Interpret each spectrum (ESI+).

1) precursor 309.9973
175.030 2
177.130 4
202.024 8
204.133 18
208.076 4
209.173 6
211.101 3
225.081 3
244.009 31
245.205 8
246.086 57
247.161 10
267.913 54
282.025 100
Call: Likely inorganic or metal-containing ion. A better scan would help confirm this. Estimated probability 0.78. Eluted at 93 s. Energy setting: 35.

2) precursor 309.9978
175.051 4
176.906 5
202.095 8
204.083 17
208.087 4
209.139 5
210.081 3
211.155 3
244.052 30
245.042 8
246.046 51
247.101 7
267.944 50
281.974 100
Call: Likely inorganic or metal-containing ion. A better scan would help confirm this. Estimated probability 0.78. Eluted at 114 s. Energy setting: 35.

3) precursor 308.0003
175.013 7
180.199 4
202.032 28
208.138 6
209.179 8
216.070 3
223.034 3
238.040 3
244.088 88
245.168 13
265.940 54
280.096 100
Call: Likely inorganic or metal-containing ion. A better scan would help confirm this. Estimated probability 0.78. Eluted at 103 s. Energy setting: 35.

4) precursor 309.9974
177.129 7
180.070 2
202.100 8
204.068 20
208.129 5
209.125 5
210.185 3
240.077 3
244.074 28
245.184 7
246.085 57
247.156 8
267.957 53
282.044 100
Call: Likely inorganic or metal-containing ion. A better scan would help confirm this. Estimated probability 0.78. Eluted at 89 s. Energy setting: 35.

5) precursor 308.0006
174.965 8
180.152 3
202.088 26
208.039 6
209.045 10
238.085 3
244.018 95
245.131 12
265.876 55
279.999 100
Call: Likely inorganic or metal-containing ion. A better scan would help confirm this. Estimated probability 0.78. Eluted at 110 s. Energy setting: 35.

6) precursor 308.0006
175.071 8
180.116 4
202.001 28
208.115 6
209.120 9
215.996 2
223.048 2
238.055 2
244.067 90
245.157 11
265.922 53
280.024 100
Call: Likely inorganic or metal-containing ion. A better scan would help confirm this. Estimated probability 0.78. Eluted at 98 s. Energy setting: 35.

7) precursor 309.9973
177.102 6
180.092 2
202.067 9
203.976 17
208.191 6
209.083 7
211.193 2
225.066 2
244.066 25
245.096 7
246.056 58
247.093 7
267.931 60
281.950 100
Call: Likely inorganic or metal-containing ion. A better scan would help confirm this. Estimated probability 0.78. Eluted at 86 s. Energy setting: 35.

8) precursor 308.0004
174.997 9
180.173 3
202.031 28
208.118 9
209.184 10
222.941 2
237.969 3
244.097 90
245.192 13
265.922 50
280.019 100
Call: Likely inorganic or metal-containing ion. A better scan would help confirm this. Estimated probability 0.78. Eluted at 86 s. Energy setting: 35.

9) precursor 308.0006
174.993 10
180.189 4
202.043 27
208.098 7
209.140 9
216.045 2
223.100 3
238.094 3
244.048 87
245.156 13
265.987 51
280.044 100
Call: Likely inorganic or metal-containing ion. A better scan would help confirm this. Estimated probability 0.78. Eluted at 91 s. Energy setting: 35.

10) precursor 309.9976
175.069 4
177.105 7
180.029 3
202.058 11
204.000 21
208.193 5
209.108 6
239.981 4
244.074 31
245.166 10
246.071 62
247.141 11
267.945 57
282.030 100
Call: Likely inorganic or metal-containing ion. A better scan would help confirm this. Estimated probability 0.78. Eluted at 88 s. Energy setting: 35.

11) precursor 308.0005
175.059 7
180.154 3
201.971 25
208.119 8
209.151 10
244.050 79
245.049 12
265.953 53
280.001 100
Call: Likely inorganic or metal-containing ion. A better scan would help confirm this. Estimated probability 0.78. Eluted at 112 s. Energy setting: 35.

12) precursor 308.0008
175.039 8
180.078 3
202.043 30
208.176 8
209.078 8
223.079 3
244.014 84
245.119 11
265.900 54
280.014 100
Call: Likely inorganic or metal-containing ion. A better scan would help confirm this. Estimated probability 0.78. Eluted at 88 s. Energy setting: 35.

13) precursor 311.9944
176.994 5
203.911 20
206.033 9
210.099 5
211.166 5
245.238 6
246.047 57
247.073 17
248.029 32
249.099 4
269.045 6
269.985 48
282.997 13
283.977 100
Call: Likely metal adduct ion. A better scan would help confirm this. Estimated probability 0.69. Eluted at 86 s. Energy setting: 35.

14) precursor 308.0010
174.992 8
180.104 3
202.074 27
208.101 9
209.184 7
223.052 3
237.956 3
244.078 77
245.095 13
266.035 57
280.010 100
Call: Likely inorganic or metal-containing ion. A better scan would help confirm this. Estimated probability 0.78. Eluted at 100 s. Energy setting: 35.

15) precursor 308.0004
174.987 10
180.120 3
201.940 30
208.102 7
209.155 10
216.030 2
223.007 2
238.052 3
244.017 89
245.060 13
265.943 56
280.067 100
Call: Likely inorganic or metal-containing ion. A better scan would help confirm this. Estimated probability 0.78. Eluted at 108 s. Energy setting: 35.

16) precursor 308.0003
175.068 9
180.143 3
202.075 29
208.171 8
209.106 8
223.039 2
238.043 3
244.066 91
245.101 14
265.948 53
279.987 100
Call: Likely inorganic or metal-containing ion. A better scan would help confirm this. Estimated probability 0.78. Eluted at 115 s. Energy setting: 35.

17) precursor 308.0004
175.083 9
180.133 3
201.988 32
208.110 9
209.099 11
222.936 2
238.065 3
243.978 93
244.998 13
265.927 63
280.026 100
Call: Likely inorganic or metal-containing ion. A better scan would help confirm this. Estimated probability 0.78. Eluted at 117 s. Energy setting: 35.

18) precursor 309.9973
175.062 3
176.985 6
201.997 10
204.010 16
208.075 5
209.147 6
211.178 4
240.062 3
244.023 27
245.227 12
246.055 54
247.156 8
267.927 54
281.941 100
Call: Likely inorganic or metal-containing ion. A better scan would help confirm this. Estimated probability 0.78. Eluted at 117 s. Energy setting: 35.

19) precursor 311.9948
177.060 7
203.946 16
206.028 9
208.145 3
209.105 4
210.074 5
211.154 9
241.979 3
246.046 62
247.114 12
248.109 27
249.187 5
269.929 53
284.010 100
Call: Likely metal adduct ion. A better scan would help confirm this. Estimated probability 0.69. Eluted at 88 s. Energy setting: 35.

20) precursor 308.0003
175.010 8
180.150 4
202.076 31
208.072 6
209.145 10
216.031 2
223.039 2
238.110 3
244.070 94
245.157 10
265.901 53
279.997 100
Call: Likely inorganic or metal-containing ion. A better scan would help confirm this. Estimated probability 0.78. Eluted at 102 s. Energy setting: 35.

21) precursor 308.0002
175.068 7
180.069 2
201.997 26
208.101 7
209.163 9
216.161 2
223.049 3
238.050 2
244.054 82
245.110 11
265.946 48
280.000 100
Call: Likely inorganic or metal-containing ion. A better scan would help confirm this. Estimated probability 0.78. Eluted at 105 s. Energy setting: 35.

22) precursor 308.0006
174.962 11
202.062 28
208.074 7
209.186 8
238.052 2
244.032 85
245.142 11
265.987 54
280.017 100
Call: Likely inorganic or metal-containing ion. A better scan would help confirm this. Estimated probability 0.78. Eluted at 97 s. Energy setting: 35.

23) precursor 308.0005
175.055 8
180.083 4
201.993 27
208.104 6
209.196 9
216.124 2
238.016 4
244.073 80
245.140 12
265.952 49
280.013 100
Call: Likely inorganic or metal-containing ion. A better scan would help confirm this. Estimated probability 0.78. Eluted at 89 s. Energy setting: 35.

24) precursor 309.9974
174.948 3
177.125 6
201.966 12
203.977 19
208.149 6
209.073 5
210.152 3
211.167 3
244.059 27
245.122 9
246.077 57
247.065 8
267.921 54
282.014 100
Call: Likely inorganic or metal-containing ion. A better scan would help confirm this. Estimated probability 0.78. Eluted at 91 s. Energy setting: 35.

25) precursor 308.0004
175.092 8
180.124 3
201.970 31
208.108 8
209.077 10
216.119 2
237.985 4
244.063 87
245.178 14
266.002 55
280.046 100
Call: Likely inorganic or metal-containing ion. A better scan would help confirm this. Estimated probability 0.78. Eluted at 94 s. Energy setting: 35.

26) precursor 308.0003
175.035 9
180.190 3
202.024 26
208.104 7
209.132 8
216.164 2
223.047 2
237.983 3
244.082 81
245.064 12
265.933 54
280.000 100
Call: Likely inorganic or metal-containing ion. A better scan would help confirm this. Estimated probability 0.78. Eluted at 92 s. Energy setting: 35.

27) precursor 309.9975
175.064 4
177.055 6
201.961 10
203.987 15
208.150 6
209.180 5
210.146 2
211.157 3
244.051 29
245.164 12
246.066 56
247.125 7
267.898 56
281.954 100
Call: Likely inorganic or metal-containing ion. A better scan would help confirm this. Estimated probability 0.78. Eluted at 111 s. Energy setting: 35.

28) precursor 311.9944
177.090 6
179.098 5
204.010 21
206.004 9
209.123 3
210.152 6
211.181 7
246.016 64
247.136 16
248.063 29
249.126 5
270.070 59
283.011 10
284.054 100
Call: Likely inorganic or metal-containing ion. A better scan would help confirm this. Estimated probability 0.78. Eluted at 85 s. Energy setting: 35.

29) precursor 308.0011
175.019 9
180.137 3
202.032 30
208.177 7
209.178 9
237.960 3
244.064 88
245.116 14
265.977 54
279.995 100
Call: Likely inorganic or metal-containing ion. A better scan would help confirm this. Estimated probability 0.78. Eluted at 114 s. Energy setting: 35.

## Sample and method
Species named by the depositors: Brassica oleracea var. capitata
Instrument: LTQ-FT (Thermo Fisher Scientific)
Sample metadata: organism: Brassica oleracea var. capitata; tissue: leaf; cultivar: Satsukiou
Data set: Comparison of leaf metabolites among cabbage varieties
